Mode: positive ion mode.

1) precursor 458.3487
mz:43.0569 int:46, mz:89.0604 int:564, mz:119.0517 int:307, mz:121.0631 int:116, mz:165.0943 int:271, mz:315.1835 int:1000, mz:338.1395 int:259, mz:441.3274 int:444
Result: C25H48NO6+; most likely C25H44O6 as [M+NH4]+. No structure assigned. Retention time: 805 s.
Assigned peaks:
  315.1835 C16H27O6+
Candidates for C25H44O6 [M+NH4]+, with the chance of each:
  CCCCCCCCCc1ccc(OCCOCCOCCOCCOCCO)cc1 (46%)
  something else (54%)

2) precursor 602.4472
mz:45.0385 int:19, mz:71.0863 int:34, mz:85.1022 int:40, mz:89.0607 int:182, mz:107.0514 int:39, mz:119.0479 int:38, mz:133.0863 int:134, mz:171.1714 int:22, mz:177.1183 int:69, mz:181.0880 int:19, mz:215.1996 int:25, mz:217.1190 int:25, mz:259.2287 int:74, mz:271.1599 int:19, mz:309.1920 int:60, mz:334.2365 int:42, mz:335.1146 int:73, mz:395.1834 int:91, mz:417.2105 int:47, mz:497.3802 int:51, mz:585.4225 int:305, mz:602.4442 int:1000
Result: Losses from the precursor: NH3 to 585.4225. By mass alone: 89.0607 C4H9O2+, 85.1022 C6H13+, 71.0863 C5H11+. Retention time: 828 s.

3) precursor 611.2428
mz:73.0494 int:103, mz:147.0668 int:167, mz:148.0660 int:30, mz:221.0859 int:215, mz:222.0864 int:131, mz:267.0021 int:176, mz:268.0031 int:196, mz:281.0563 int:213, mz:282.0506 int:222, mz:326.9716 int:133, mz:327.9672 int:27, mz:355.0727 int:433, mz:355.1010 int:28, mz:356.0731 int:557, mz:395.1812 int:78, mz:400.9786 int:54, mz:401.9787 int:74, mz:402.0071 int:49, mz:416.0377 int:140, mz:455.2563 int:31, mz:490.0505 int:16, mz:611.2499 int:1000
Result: Reads as siloxane background ion. Retention time: 840 s.

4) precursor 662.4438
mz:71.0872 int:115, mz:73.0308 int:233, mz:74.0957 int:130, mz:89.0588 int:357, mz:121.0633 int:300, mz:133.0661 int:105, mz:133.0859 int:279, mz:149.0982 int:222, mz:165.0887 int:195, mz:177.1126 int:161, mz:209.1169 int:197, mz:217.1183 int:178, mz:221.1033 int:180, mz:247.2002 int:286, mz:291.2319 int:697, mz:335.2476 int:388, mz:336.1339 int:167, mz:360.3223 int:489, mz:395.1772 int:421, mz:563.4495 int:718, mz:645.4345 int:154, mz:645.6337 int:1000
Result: By mass alone: 89.0588 C4H9O2+, 74.0957 C4H12N+, 71.0872 C5H11+. Retention time: 822 s.

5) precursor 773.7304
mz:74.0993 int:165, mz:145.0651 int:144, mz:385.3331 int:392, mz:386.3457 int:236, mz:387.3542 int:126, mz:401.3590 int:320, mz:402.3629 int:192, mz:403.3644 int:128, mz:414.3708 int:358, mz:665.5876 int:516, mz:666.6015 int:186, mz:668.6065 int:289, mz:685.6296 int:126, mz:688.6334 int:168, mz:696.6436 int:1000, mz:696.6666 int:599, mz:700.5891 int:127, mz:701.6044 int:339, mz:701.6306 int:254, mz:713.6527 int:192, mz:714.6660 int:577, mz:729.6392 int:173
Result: No confident match or formula. Retention time: 833 s.

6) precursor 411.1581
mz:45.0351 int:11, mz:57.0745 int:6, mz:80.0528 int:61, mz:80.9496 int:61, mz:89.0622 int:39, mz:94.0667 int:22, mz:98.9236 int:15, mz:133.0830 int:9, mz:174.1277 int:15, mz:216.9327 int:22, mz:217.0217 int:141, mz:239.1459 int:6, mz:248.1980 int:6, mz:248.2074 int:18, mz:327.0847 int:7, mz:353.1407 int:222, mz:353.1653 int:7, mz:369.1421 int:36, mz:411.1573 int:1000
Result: By mass alone: 94.0667 C6H8N+, 45.0351 C2H5O+. Retention time: 837 s.

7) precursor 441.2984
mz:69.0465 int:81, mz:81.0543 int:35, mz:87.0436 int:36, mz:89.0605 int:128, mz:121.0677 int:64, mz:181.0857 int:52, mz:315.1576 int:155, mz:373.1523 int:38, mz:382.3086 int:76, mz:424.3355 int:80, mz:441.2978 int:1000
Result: Tentatively Diisononyl phthalate, CC(C)CCCCCCOC(=O)c1ccccc1C(=O)OCCCCCCC(C)C or a related isomer (C26H42O4, [M+Na]+). Retention time: 840 s.

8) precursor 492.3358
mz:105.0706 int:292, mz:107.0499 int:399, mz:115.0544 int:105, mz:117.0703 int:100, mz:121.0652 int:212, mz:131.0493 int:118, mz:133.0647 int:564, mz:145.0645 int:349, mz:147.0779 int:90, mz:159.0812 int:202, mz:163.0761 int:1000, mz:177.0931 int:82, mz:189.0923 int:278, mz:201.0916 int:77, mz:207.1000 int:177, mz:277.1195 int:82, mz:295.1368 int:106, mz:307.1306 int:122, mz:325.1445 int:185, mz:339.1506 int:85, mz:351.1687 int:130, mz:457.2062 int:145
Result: By mass alone: 117.0703 C9H9+, 105.0706 C8H9+. Candidate ion formulas, none certain: C28H46NO6+ (77% of fragment height). Retention time: 805 s.

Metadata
Source given for the study: unidentified soil organisms
Instrument: TripleTOF 5600
Study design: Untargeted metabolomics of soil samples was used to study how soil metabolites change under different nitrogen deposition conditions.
Method: positive mode, TripleTOF 5600
Material: soil
Dataset: Nitrogen deposition soil samples
Accession: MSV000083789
